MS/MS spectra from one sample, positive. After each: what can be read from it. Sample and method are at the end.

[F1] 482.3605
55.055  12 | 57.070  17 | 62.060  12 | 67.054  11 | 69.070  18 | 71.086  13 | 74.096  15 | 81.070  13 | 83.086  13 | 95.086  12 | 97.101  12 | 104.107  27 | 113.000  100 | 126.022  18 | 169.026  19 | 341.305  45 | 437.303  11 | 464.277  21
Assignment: Ion formula probably C24H53NO6P+. This scan alone may not settle the call. (p = 0.57). Retention 4.0 min.
Peak assignments: 55.055 = C4H7+ | 57.070 = C4H9+ | 62.060 = C2H8NO+ | 67.054 = C5H7+ | 69.070 = C5H9+ | 71.086 = C5H11+ | 74.096 = C4H12N+ | 81.070 = C6H9+ | 83.086 = C6H11+ | 95.086 = C7H11+ | 97.101 = C7H13+ | 104.107 = C5H14NO+ | 113.000 = CH6O4P+ | 169.026 = C4H10O5P+ | 341.305 = C21H41O3+ loss of C3H12NO3P | 437.303 = C22H46O6P+ loss of C2H7N

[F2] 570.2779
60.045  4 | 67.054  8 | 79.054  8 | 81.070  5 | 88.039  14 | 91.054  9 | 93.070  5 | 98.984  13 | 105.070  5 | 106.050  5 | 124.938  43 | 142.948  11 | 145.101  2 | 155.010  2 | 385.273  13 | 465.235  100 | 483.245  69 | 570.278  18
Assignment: Small ions: 106.050 C3H8NO3+, 93.070 C7H9+, 91.054 C7H7+, 88.039 C3H6NO2+, 81.070 C6H9+, 79.054 C6H7+, 67.054 C5H7+. No confident formula. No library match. Retention 5.6 min.

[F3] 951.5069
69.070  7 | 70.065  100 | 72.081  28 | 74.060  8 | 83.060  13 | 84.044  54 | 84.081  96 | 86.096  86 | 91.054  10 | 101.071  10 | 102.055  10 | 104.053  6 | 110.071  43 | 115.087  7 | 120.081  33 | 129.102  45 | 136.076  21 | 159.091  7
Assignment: Small ions: 159.091 C10H11N2+, 136.076 C8H10NO+, 129.102 C6H13N2O+, 120.081 C8H10N+, 115.087 C5H11N2O+, 110.071 C5H8N3+, 102.055 C4H8NO2+, 101.071 C4H9N2O+, 91.054 C7H7+, 86.096 C5H12N+, 84.081 C5H10N+, 84.044 C4H6NO+, 83.060 C4H7N2+, 74.060 C3H8NO+, 72.081 C4H10N+, 70.065 C4H8N+, 69.070 C5H9+. Commonly read as 136.076 (tyrosine immonium), 120.081 (phenylalanine immonium), 110.071 (histidine immonium), though other structures fit. No confident formula. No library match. Retention 6.0 min.

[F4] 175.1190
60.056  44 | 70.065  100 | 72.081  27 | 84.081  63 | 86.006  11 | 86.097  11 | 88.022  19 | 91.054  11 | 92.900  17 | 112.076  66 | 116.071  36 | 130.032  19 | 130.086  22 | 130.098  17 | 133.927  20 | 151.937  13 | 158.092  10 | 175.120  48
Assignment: Likely formula C6H14N4O2 ([M+H]+, ion C6H15N4O2+). Likely class: Carboxylic acids and derivatives. (p = 0.86). Retention 1.6 min.
Peak assignments: 70.065 = C4H8N+ loss of C2H7N3O2 | 72.081 = C4H10N+ loss of C2H5N3O2 | 84.081 = C5H10N+ loss of CH5N3O2 | 86.097 = C5H12N+ loss of CH3N3O2 | 116.071 = C5H10NO2+ loss of CH5N3 | 130.098 = C5H12N3O+ loss of CH3NO | 158.092 = C6H12N3O2+ loss of NH3 | 175.120 = C6H15N4O2+ precursor
Chance of each structure for C6H14N4O2 [M+H]+: 42% Arginine, NC(N)=NCCCC(N)C(=O)O | 58% not listed

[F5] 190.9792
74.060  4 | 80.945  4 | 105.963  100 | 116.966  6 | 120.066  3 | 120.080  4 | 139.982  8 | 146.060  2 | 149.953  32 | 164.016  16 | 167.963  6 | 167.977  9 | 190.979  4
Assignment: Likely inorganic or metal-containing ion. (p = 0.80). Retention 2.4 min.

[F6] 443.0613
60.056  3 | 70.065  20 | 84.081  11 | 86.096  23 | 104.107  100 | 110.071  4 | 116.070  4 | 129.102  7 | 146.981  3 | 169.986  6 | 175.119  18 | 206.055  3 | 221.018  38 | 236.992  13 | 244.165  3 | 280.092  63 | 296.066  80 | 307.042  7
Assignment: Small ions: 129.102 C6H13N2O+, 104.107 C5H14NO+, 86.096 C5H12N+, 84.081 C5H10N+, 70.065 C4H8N+. Commonly read as 104.107 (choline), 70.065 (proline immonium), though other structures fit. No confident formula. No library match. Retention 0.4 min.

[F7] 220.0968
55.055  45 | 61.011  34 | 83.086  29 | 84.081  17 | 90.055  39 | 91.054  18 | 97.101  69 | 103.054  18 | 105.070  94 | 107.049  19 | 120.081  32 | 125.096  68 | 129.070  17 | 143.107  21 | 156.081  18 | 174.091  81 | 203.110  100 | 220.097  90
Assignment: Composition C12H14NO3+; not identified further. Likely class: Carboxylic acids and derivatives. (p = 0.95). Retention 2.4 min.
Peak assignments: 55.055 = C4H7+ loss of C8H7NO3 | 83.086 = C6H11+ loss of C6H3NO3 | 84.081 = C5H10N+ loss of C7H4O3 | 90.055 = C3H8NO2+ loss of C9H6O | 91.054 = C7H7+ loss of C5H7NO3 | 103.054 = C8H7+ loss of C4H7NO3 | 105.070 = C8H9+ loss of C4H5NO3 | 107.049 = C7H7O+ loss of C5H7NO2 | 120.081 = C8H10N+ loss of C4H4O3 | 129.070 = C10H9+ loss of C2H5NO3 | 156.081 = C11H10N+ loss of CH2O2 + H2O | 174.091 = C11H12NO+ loss of CH2O2 | 220.097 = C12H14NO3+ precursor

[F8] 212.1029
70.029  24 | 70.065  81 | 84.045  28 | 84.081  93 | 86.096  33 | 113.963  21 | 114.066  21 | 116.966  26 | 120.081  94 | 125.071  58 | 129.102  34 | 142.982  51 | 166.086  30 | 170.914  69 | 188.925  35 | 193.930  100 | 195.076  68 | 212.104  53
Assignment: Composition C9H14N3O3+; not identified further. This scan alone may not settle the call. (p = 0.96). Retention 1.0 min.
Peak assignments: 70.029 = C3H4NO+ loss of C6H10N2O2 | 70.065 = C4H8N+ loss of C5H6N2O3 | 84.045 = C4H6NO+ loss of C5H8N2O2 | 84.081 = C5H10N+ loss of C4H4N2O3 | 86.096 = C5H12N+ loss of C4H2N2O3 | 114.066 = C4H8N3O+ loss of C5H6O2 | 120.081 = C8H10N+ loss of CH4N2O3 | 125.071 = C6H9N2O+ loss of C3H5NO2 | 129.102 = C6H13N2O+ loss of C3HNO2 | 195.076 = C9H11N2O3+ loss of NH3 | 212.104 = C9H14N3O3+ precursor

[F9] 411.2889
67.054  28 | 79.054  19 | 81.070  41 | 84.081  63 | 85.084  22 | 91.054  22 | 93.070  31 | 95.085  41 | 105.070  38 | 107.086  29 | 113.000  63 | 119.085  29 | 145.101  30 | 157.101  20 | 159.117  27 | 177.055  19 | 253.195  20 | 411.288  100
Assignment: Small ions: 159.117 C12H15+, 157.101 C12H13+, 145.101 C11H13+, 119.085 C9H11+, 107.086 C8H11+, 105.070 C8H9+, 95.085 C7H11+, 93.070 C7H9+, 91.054 C7H7+, 84.081 C5H10N+, 81.070 C6H9+, 79.054 C6H7+, 67.054 C5H7+. Commonly read as 91.054 (benzyl or tropylium), 84.081 (lysine or pipecolate immonium), though other structures fit. No confident formula. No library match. Retention 2.8 min.

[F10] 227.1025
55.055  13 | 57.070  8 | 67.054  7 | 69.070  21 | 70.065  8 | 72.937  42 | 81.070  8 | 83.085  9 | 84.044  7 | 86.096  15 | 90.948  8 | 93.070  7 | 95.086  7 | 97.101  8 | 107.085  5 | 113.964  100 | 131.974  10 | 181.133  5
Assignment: Composition C10H15N2O4+; not identified further. This ion alone may not settle the call. Some main peaks are unassigned, so the spectrum may be mixed. Retention 0.2 min.

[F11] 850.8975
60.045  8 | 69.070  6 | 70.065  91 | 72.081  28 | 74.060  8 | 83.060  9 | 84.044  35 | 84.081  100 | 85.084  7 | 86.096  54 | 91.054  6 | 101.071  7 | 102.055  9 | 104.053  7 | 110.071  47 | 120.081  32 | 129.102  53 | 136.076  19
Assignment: Small ions: 136.076 C8H10NO+, 129.102 C6H13N2O+, 120.081 C8H10N+, 110.071 C5H8N3+, 102.055 C4H8NO2+, 101.071 C4H9N2O+, 91.054 C7H7+, 86.096 C5H12N+, 84.081 C5H10N+, 84.044 C4H6NO+, 83.060 C4H7N2+, 74.060 C3H8NO+, 72.081 C4H10N+, 70.065 C4H8N+, 69.070 C5H9+, 60.045 C2H6NO+. Commonly read as 136.076 (tyrosine immonium), 120.081 (phenylalanine immonium), 110.071 (histidine immonium), though other structures fit. No confident formula. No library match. Retention 6.2 min.

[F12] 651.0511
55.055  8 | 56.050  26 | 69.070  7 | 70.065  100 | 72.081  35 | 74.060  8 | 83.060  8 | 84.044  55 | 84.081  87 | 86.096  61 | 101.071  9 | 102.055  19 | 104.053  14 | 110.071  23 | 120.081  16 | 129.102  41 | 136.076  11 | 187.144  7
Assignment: Small ions: 136.076 C8H10NO+, 129.102 C6H13N2O+, 120.081 C8H10N+, 110.071 C5H8N3+, 102.055 C4H8NO2+, 101.071 C4H9N2O+, 86.096 C5H12N+, 84.081 C5H10N+, 84.044 C4H6NO+, 83.060 C4H7N2+, 74.060 C3H8NO+, 72.081 C4H10N+, 70.065 C4H8N+, 69.070 C5H9+, 56.050 C3H6N+, 55.055 C4H7+. Commonly read as 120.081 (phenylalanine immonium), 110.071 (histidine immonium), 86.096 (leucine or isoleucine immonium), though other structures fit. No confident formula. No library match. Retention 6.2 min.

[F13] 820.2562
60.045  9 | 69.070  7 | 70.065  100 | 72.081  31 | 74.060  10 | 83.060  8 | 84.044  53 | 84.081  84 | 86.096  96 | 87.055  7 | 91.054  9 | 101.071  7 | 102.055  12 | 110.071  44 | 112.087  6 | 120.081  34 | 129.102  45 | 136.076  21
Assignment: Small ions: 136.076 C8H10NO+, 129.102 C6H13N2O+, 120.081 C8H10N+, 112.087 C5H10N3+, 110.071 C5H8N3+, 102.055 C4H8NO2+, 101.071 C4H9N2O+, 91.054 C7H7+, 87.055 C3H7N2O+, 86.096 C5H12N+, 84.081 C5H10N+, 84.044 C4H6NO+, 83.060 C4H7N2+, 74.060 C3H8NO+, 72.081 C4H10N+, 70.065 C4H8N+, 69.070 C5H9+, 60.045 C2H6NO+. Commonly read as 136.076 (tyrosine immonium), 120.081 (phenylalanine immonium), 110.071 (histidine immonium), though other structures fit. No confident formula. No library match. Retention 6.0 min.

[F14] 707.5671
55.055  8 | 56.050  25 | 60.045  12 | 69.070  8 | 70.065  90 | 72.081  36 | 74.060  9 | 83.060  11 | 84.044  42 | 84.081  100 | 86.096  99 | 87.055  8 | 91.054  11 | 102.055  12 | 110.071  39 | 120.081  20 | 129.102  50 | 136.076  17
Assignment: Small ions: 136.076 C8H10NO+, 129.102 C6H13N2O+, 120.081 C8H10N+, 110.071 C5H8N3+, 102.055 C4H8NO2+, 91.054 C7H7+, 87.055 C3H7N2O+, 86.096 C5H12N+, 84.081 C5H10N+, 84.044 C4H6NO+, 83.060 C4H7N2+, 74.060 C3H8NO+, 72.081 C4H10N+, 70.065 C4H8N+, 69.070 C5H9+, 60.045 C2H6NO+, 56.050 C3H6N+, 55.055 C4H7+. Commonly read as 136.076 (tyrosine immonium), 120.081 (phenylalanine immonium), 110.071 (histidine immonium), though other structures fit. Candidate ion formulas, none certain: C40H75N4O6+ 0.10. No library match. Retention 6.1 min.

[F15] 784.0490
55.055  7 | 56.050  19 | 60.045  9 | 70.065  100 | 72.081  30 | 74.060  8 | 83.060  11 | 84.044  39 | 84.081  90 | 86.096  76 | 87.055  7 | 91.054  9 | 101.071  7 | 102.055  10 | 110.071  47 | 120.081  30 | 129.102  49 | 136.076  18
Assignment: Small ions: 136.076 C8H10NO+, 129.102 C6H13N2O+, 120.081 C8H10N+, 110.071 C5H8N3+, 102.055 C4H8NO2+, 101.071 C4H9N2O+, 91.054 C7H7+, 87.055 C3H7N2O+, 86.096 C5H12N+, 84.081 C5H10N+, 84.044 C4H6NO+, 83.060 C4H7N2+, 74.060 C3H8NO+, 72.081 C4H10N+, 70.065 C4H8N+, 60.045 C2H6NO+, 56.050 C3H6N+, 55.055 C4H7+. Commonly read as 136.076 (tyrosine immonium), 120.081 (phenylalanine immonium), 110.071 (histidine immonium), though other structures fit. No confident formula. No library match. Retention 6.1 min.

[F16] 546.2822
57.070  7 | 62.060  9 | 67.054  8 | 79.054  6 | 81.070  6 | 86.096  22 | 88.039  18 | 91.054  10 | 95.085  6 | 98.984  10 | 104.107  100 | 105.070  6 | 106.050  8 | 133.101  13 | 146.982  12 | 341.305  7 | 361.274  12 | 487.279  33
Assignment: Ion formula probably C26H45NO9P+. This spectrum alone may not be enough to confirm it. (p = 0.60). Retention 3.2 min.
Peak assignments: 57.070 = C4H9+ | 62.060 = C2H8NO+ | 67.054 = C5H7+ | 79.054 = C6H7+ | 81.070 = C6H9+ | 86.096 = C5H12N+ | 88.039 = C3H6NO2+ | 91.054 = C7H7+ | 95.085 = C7H11+ | 98.984 = H4O4P+ | 104.107 = C5H14NO+ | 105.070 = C8H9+ | 106.050 = C3H8NO3+ | 133.101 = C10H13+ | 341.305 = C21H41O3+ | 361.274 = C23H37O3+ loss of C3H8NO6P

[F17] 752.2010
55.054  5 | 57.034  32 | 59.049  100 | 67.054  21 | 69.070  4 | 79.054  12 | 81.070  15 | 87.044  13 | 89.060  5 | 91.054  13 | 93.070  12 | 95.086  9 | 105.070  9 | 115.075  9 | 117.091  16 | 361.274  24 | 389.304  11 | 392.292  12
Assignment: Small ions: 117.091 C6H13O2+, 115.075 C6H11O2+, 105.070 C8H9+, 95.086 C7H11+, 93.070 C7H9+, 91.054 C7H7+, 87.044 C4H7O2+, 81.070 C6H9+, 79.054 C6H7+, 67.054 C5H7+, 59.049 C3H7O+, 57.034 C3H5O+. Candidate ion formulas, none certain: C26H43NO22P+ 0.18. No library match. Retention 4.2 min.

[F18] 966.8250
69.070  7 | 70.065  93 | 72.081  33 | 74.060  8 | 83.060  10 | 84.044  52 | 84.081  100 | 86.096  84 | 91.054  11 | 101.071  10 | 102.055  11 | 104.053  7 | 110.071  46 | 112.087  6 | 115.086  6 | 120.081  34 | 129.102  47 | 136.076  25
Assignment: Small ions: 136.076 C8H10NO+, 129.102 C6H13N2O+, 120.081 C8H10N+, 115.086 C5H11N2O+, 112.087 C5H10N3+, 110.071 C5H8N3+, 102.055 C4H8NO2+, 101.071 C4H9N2O+, 91.054 C7H7+, 86.096 C5H12N+, 84.081 C5H10N+, 84.044 C4H6NO+, 83.060 C4H7N2+, 74.060 C3H8NO+, 72.081 C4H10N+, 70.065 C4H8N+, 69.070 C5H9+. Commonly read as 136.076 (tyrosine immonium), 120.081 (phenylalanine immonium), 110.071 (histidine immonium), though other structures fit. No confident formula. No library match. Retention 5.9 min.

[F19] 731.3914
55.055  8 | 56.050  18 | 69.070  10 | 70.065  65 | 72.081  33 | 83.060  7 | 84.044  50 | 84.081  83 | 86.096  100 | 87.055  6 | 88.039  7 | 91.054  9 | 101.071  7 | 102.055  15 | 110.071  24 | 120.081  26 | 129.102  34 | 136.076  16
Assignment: Small ions: 136.076 C8H10NO+, 129.102 C6H13N2O+, 120.081 C8H10N+, 110.071 C5H8N3+, 102.055 C4H8NO2+, 101.071 C4H9N2O+, 91.054 C7H7+, 88.039 C3H6NO2+, 87.055 C3H7N2O+, 86.096 C5H12N+, 84.081 C5H10N+, 84.044 C4H6NO+, 83.060 C4H7N2+, 72.081 C4H10N+, 70.065 C4H8N+, 69.070 C5H9+, 56.050 C3H6N+, 55.055 C4H7+. Commonly read as 136.076 (tyrosine immonium), 120.081 (phenylalanine immonium), 110.071 (histidine immonium), though other structures fit. No confident formula. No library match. Retention 6.0 min.

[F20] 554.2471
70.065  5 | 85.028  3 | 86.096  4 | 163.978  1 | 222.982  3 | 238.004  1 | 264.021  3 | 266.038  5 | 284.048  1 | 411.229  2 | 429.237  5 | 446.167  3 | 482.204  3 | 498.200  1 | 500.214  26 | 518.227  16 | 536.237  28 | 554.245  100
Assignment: Losses from the precursor: H2O to 536.237, 2 H2O to 518.227, 3 H2O to 500.214. Small ions: 86.096 C5H12N+, 85.028 C4H5O2+, 70.065 C4H8N+. Commonly read as 70.065 (proline immonium), though other structures fit. Candidate ion formulas, none certain: C23H41ClN3O10+ 0.18. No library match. Retention 2.6 min.

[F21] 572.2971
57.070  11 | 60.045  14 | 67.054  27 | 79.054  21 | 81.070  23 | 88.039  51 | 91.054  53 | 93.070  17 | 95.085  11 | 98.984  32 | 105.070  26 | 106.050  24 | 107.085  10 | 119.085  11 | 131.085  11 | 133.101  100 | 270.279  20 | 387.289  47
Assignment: Tentatively the lipid LPS 22:5 (C28H46NO9P, [M+H]+). (p = 0.51). Retention 3.5 min.
Peak assignments: 57.070 = C4H9+ | 60.045 = C2H6NO+ | 67.054 = C5H7+ | 79.054 = C6H7+ | 81.070 = C6H9+ | 88.039 = C3H6NO2+ | 91.054 = C7H7+ | 93.070 = C7H9+ | 95.085 = C7H11+ | 98.984 = H4O4P+ | 105.070 = C8H9+ | 106.050 = C3H8NO3+ | 107.085 = C8H11+ | 119.085 = C9H11+ | 131.085 = C10H11+ | 133.101 = C10H13+ | 270.279 = C17H36NO+ | 387.289 = C25H39O3+ loss of C3H8NO6P

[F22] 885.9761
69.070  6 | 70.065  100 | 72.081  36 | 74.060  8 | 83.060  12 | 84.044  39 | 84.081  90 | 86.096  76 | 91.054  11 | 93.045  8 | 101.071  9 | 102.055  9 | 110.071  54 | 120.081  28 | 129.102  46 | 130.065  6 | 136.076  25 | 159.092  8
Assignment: Small ions: 159.092 C10H11N2+, 136.076 C8H10NO+, 130.065 C9H8N+, 129.102 C6H13N2O+, 120.081 C8H10N+, 110.071 C5H8N3+, 102.055 C4H8NO2+, 101.071 C4H9N2O+, 93.045 C5H5N2+, 91.054 C7H7+, 86.096 C5H12N+, 84.081 C5H10N+, 84.044 C4H6NO+, 83.060 C4H7N2+, 74.060 C3H8NO+, 72.081 C4H10N+, 70.065 C4H8N+, 69.070 C5H9+. Commonly read as 136.076 (tyrosine immonium), 120.081 (phenylalanine immonium), 110.071 (histidine immonium), though other structures fit. No confident formula. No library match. Retention 6.0 min.

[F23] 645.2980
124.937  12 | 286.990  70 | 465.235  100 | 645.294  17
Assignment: Losses from the precursor: C6H12O6 to 465.235. Candidate ion formulas, none certain: C28H55O10P2S+ 0.20. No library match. Retention 5.6 min.

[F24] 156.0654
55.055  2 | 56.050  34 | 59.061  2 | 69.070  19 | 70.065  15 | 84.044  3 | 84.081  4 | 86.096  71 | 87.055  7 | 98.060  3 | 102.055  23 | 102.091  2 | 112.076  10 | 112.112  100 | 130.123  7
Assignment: Likely formula C7H9NO3 ([M+H]+, ion C7H10NO3+). Some main peaks are unassigned, so the spectrum may be mixed. Retention 3.9 min.

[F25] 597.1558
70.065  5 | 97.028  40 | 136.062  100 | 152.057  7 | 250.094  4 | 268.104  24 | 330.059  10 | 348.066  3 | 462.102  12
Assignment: Tentatively Nc1ncnc2c1ncn2C1OC(COP(=O)(O)OC2C(CO)OC(n3cnc4c(N)ncnc43)C2O)C(O)C1O or a related isomer (C20H25N10O10P, [M+H]+). Likely class: Purine nucleotides. (p = 0.52). Retention 0.9 min.
Peak assignments: 70.065 = C4H8N+ | 97.028 = C5H5O2+ | 136.062 = C5H6N5+ | 152.057 = C5H6N5O+ | 250.094 = C10H12N5O3+
Chance of each structure for C20H25N10O10P [M+H]+: 32% Nc1ncnc2c1ncn2C1OC(COP(=O)(O)OC2C(CO)OC(n3cnc4c(N)ncnc43)C2O)C(O)C1O | 10% Nc1ncnc2c1ncn2C1OC(COP(=O)(O)OC2C(O)C(CO)OC2n2cnc3c(N)ncnc32)C(O)C1O | 4% Nc1ncnc2c1ncn2C1OC(COP(=O)(O)OCC2OC(n3cnc4c(N)ncnc43)C(O)C2O)C(O)C1O | 4% COC1OC(n2cnc3c(N)ncnc32)C(O)C1OP(=O)(O)OCC1OC(n2cnc3c(N)ncnc32)C(O)C1O | 50% not listed

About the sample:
Species: Mus musculus
Acquired on: Q Exactive
Study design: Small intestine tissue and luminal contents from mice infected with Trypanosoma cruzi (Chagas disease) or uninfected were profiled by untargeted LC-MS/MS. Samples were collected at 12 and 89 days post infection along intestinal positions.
Sample: distance from anus: 25 cm; method: C8 reverse phase, positive mode, Q Exactive ddMS2; treatment: Trypanosoma cruzi infection; material: small intestine tissue; time: 12 days post infection; health: Chagas disease; setting: jejunum
Study: Mice GIMap Small-Intestine Positive
MassIVE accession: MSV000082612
